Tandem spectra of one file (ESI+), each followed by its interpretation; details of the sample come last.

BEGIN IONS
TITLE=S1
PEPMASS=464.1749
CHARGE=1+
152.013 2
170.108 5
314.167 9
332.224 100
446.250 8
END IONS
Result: Ranked ion formulas (unconfirmed): C24H28FKN3O3+ (82% of fragment height). RT 23.5 min. CE 35.

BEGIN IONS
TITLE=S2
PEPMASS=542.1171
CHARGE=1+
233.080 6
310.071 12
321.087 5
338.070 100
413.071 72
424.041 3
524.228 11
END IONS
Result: Ranked ion formulas (unconfirmed): C26H21N3NaO9+ (89% of fragment height). RT 23.8 min. CE 35.

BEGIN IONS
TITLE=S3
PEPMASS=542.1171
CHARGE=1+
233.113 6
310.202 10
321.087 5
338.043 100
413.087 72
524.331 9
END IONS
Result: Ranked ion formulas (unconfirmed): C26H21N3NaO9+ (74% of fragment height). RT 23.6 min. CE 35.

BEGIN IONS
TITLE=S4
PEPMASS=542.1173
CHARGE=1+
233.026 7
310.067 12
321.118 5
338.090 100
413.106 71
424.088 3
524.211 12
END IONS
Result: Ranked ion formulas (unconfirmed): C23H25KN3O10+ (89% of fragment height). RT 23.9 min. CE 35.

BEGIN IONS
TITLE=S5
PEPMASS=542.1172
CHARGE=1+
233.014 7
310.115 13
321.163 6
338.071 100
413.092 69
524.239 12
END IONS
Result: Ranked ion formulas (unconfirmed): C19H30NO13P2+ (83% of fragment height). RT 23.6 min. CE 35.

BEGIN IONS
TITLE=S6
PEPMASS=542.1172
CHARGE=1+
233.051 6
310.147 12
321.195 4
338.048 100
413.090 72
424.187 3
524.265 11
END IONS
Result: Ranked ion formulas (unconfirmed): C19H28NO15S+ (84% of fragment height). RT 23.9 min. CE 35.

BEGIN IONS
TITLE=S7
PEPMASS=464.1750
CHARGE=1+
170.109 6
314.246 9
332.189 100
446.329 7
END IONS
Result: [M+H]+ of C24H25N5O3S; best candidate, uncertain: Berzosertib, CNCc1ccc(-c2cc(-c3nc(-c4ccc(S(=O)(=O)C(C)C)cc4)cnc3N)on2)cc1. Confidence 0.56. RT 23.5 min. CE 35.
Fragment ions: 332.189 C22H24N2O+•

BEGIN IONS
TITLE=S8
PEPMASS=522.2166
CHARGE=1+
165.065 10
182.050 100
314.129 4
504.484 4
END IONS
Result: Not annotated. RT 23.9 min. CE 35.

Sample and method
Listed for the study as a whole: Petroselinum crispum, blank sample
MS platform: LTQ-FT (Thermo Fisher Scientific)
Sample metadata: treatment: cultivation shelf grown, 34S labeled; cultivar: Paramount; organism: Petroselinum crispum
Study: LC-MS analysis of parsley
Accession: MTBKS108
